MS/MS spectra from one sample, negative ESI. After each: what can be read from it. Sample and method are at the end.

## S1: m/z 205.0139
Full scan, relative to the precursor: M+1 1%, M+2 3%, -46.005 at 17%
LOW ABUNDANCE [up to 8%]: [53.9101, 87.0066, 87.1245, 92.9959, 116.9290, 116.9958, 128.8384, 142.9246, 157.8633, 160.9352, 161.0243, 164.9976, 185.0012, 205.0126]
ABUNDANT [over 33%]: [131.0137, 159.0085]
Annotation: Mass differences fit CH2O2 to 159.0085, C2H2O3 to 131.0137. No confident formula. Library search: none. tR 3.2 min. Collision energy 57.

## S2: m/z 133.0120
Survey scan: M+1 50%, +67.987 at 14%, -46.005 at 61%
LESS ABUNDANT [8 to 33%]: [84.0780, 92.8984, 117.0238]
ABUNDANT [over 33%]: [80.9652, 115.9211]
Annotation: Reads as inorganic or metal-containing ion. tR 3.2 min. Collision energy 57.

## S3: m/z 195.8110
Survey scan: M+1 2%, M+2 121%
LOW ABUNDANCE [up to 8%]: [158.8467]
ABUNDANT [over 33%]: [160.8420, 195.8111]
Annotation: Reads as inorganic or metal-containing ion. tR 3.3 min. Collision energy 57.

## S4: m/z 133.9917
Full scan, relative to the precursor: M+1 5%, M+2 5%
LOW ABUNDANCE [up to 8%]: [50.9198, 50.9225, 68.9277, 107.0365]
LESS ABUNDANT [8 to 33%]: [79.9574, 133.9919 [C3H4NO3S- (precursor)]]
ABUNDANT [over 33%]: [80.9652 [HO3S- (loss of C3H3N)]]
Annotation: Likely 2-cyanoethanesulfonic acid, N#CCCS(=O)(=O)O (C3H5NO3S, [M-H]-). Class: Organic sulfonic acids and derivatives. tR 3.2 min. Collision energy 57.
Structure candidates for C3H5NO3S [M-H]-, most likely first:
- 2-cyanoethanesulfonic acid, N#CCCS(=O)(=O)O: 0.78
- something else: 0.22

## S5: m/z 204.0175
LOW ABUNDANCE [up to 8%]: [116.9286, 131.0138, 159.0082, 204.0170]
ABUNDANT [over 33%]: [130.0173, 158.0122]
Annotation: Reads as metal adduct ion. tR 3.3 min. Collision energy 57.

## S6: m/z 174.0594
LESS ABUNDANT [8 to 33%]: [112.0400 [C5H6NO2- (loss of C2H6S)], 115.9208, 116.9287]
ABUNDANT [over 33%]: [99.9256, 130.0332 [C5H8NOS- (loss of C2H4O)]]
Annotation: Likely formula C7H13NO2S ([M-H]-, ion C7H12NO2S-). The spectrum may be mixed. tR 3.3 min. Collision energy 57.

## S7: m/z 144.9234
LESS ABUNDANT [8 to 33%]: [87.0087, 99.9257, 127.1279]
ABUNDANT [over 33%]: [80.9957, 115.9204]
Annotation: Reads as iron adduct ion (FeC2HO4-). A better scan would help confirm this. The spectrum may be mixed. tR 3.2 min. Collision energy 57.

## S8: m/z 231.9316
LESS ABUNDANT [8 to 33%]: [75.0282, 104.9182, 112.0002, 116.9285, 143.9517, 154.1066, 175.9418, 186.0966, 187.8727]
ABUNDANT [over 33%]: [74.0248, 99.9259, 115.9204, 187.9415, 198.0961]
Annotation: Reads as inorganic or metal-containing ion. tR 3.2 min. Collision energy 57.

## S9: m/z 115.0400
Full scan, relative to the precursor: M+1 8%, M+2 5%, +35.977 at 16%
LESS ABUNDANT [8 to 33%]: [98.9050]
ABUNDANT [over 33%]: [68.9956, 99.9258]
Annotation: Ion formula probably C5H7O3-. Some main peaks are unassigned, so the spectrum may be mixed. tR 3.2 min. Collision energy 57.

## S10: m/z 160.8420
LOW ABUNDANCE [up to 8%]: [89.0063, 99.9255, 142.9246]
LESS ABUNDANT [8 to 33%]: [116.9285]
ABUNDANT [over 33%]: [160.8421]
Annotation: Reads as inorganic or metal-containing ion. A better scan would help confirm this. tR 3.3 min. Collision energy 57.

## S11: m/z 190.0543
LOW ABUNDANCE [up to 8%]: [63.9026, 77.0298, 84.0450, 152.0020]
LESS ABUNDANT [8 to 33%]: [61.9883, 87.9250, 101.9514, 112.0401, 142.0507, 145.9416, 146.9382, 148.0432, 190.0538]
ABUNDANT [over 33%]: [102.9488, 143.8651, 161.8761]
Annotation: Composition C7H12NO3S-; not identified further. Some main peaks are unassigned, so the spectrum may be mixed. The spectrum may be mixed. tR 3.2 min. Collision energy 57.

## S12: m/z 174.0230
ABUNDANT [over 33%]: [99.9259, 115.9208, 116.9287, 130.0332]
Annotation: Reads as inorganic or metal-containing ion. The spectrum may be mixed. tR 3.2 min. Collision energy 57.

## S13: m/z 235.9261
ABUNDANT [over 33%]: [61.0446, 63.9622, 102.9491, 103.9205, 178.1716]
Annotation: Reads as inorganic or metal-containing ion. tR 3.2 min. Collision energy 57.

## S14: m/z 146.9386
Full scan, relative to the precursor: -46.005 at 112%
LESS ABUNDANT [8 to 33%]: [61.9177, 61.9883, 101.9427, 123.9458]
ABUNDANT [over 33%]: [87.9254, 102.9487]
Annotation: Reads as iron adduct ion (FeC2H3O4-). tR 3.3 min. Collision energy 57.

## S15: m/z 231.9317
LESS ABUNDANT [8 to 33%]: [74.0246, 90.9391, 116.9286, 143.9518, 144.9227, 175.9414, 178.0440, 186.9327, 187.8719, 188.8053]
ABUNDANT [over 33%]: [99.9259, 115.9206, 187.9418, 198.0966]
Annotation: Reads as inorganic or metal-containing ion. tR 3.3 min. Collision energy 57.

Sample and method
Species: Homo sapiens
MS platform: Thermo Q Exactive HF hybrid Orbitrap
Treatment: mock infection (DMEM only)
Material: A549 cells
Time: 4 days
Strain: A549
Sample: genotype: Human
Study: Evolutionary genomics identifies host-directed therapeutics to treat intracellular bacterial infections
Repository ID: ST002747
